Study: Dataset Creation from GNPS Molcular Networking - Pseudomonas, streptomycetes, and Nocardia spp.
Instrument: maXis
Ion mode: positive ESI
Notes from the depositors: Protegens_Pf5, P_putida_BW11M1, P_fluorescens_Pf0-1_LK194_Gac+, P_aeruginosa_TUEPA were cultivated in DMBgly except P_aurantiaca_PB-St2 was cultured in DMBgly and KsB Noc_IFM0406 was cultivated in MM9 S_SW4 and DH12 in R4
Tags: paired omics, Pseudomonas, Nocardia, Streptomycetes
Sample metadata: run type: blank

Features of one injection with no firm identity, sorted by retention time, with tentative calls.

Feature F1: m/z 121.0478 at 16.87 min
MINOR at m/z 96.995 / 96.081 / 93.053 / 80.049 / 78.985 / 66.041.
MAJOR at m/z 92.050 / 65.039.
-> [M+H-H2O]+ of C7H7NO2; best candidate, uncertain: 2-Aminobenzoic acid, Nc1ccccc1C(=O)O. The selected precursor is its M+1 isotope peak.

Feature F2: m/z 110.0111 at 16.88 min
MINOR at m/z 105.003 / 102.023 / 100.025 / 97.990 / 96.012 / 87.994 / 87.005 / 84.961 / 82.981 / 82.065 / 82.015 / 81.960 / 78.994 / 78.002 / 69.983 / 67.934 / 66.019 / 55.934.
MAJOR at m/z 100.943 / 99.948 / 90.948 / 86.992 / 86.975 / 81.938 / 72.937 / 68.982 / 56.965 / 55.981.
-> Reads as inorganic or metal-containing ion.

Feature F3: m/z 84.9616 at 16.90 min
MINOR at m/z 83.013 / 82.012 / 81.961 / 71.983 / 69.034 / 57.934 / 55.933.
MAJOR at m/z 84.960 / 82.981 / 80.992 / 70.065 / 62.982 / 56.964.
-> Reads as inorganic or metal-containing ion.

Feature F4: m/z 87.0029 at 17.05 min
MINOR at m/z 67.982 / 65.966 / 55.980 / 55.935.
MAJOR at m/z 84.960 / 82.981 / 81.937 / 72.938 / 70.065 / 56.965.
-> Reads as inorganic or metal-containing ion.

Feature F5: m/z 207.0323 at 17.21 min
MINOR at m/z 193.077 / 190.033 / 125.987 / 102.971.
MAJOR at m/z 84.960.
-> Reads as inorganic or metal-containing ion.

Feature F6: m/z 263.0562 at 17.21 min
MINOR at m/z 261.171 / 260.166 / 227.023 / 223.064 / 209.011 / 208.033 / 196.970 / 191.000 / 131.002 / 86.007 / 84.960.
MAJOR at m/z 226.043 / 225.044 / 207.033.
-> Reads as siloxane background ion.

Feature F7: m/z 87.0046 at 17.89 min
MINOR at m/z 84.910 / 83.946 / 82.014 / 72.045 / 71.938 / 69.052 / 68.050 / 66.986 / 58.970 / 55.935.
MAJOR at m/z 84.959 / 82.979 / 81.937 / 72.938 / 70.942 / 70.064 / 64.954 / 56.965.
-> Reads as inorganic or metal-containing ion.

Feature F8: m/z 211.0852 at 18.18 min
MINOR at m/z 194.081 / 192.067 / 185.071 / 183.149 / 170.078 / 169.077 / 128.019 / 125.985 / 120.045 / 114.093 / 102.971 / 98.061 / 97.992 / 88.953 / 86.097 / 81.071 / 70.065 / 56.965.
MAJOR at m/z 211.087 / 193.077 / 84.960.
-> Likely formula C13H10N2O ([M+H]+, ion C13H11N2O+).

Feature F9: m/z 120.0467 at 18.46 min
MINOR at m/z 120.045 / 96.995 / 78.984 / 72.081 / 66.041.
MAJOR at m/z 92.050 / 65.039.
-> Likely formula C7H5NO ([M+H]+, ion C7H6NO+).
Peak assignments: m/z 65.039 C5H5+ loss of C2HNO; m/z 92.050 C6H6N+ loss of CO; m/z 120.045 precursor
Ranked candidates for C7H5NO [M+H]+: Benzoxazole, c1ccc2ocnc2c1: 0.12; Anthranil, c1ccc2nocc2c1: 0.09; 2-Hydroxybenzonitrile, N#Cc1ccccc1O: 0.04; not listed: 0.75

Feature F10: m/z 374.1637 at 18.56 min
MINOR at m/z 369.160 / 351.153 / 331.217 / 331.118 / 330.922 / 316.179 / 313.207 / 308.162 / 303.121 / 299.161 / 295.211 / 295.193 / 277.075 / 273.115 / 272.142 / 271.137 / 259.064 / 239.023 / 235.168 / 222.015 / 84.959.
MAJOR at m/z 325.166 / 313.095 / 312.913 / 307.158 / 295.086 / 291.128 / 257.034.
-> Probably not a sample metabolite as such: iron adduct ion, FeC16H32NO5+.

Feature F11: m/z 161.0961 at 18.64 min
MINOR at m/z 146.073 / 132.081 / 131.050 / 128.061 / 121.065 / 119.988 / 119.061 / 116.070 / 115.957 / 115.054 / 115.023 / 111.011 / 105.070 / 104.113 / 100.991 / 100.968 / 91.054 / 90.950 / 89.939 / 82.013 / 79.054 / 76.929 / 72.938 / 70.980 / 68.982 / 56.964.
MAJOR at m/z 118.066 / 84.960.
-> Best ion formula, uncertain: C11H13O+. This scan alone may not settle the call. Much of the strong signal is not assigned to this ion.

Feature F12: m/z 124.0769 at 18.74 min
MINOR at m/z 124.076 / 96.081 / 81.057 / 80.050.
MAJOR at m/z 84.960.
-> The ion is C7H10NO+. Much of the strong signal is not assigned to this ion.

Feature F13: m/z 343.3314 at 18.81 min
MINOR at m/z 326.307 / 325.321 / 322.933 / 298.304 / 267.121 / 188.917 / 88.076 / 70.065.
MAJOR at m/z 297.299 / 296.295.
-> Best ion formula, uncertain: C20H43N2O2+.
Peak assignments: m/z 70.065 C4H8N+; m/z 88.076 C4H10NO+; m/z 296.295 C19H38NO+ loss of CH5NO; m/z 325.321 C20H41N2O+ loss of H2O; m/z 326.307 C20H40NO2+ loss of NH3

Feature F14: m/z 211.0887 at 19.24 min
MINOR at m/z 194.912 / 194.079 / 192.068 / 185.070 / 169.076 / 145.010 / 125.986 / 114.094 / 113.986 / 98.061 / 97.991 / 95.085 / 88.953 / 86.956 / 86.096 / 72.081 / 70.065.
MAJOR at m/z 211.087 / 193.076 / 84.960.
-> Likely formula C13H10N2O ([M+H]+, ion C13H11N2O+).

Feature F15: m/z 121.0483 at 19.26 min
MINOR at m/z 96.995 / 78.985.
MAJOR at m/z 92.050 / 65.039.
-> [M+H-H2O]+ of C7H7NO2; best candidate, uncertain: 2-Aminobenzoic acid, Nc1ccccc1C(=O)O. The selected precursor is its M+1 isotope peak.

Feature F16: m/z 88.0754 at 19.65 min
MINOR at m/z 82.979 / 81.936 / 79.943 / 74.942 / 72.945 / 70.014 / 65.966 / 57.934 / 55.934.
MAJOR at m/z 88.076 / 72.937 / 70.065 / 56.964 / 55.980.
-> Likely formula C4H9NO ([M+H]+, ion C4H10NO+).

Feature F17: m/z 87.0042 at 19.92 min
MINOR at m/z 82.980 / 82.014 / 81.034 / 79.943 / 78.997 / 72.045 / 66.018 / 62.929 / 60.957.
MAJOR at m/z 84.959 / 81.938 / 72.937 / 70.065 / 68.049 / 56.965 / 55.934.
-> Reads as inorganic or metal-containing ion.

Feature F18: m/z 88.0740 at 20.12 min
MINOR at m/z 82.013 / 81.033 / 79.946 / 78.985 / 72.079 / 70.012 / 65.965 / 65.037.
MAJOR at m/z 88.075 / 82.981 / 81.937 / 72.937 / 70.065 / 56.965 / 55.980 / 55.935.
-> Likely formula C4H9NO ([M+H]+, ion C4H10NO+). Much of the strong signal is not assigned to this ion.

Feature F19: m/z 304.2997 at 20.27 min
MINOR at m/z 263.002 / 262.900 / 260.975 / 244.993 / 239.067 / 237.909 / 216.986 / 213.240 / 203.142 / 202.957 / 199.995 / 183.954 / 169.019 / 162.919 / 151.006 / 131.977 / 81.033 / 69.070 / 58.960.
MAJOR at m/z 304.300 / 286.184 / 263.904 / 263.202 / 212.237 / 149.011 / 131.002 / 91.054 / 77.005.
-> Tentatively Benzododecinium, CCCCCCCCCCCC[N+](C)(C)Cc1ccccc1 or a related isomer (C21H38N, [M]+). Much of the strong signal is not assigned to this ion.
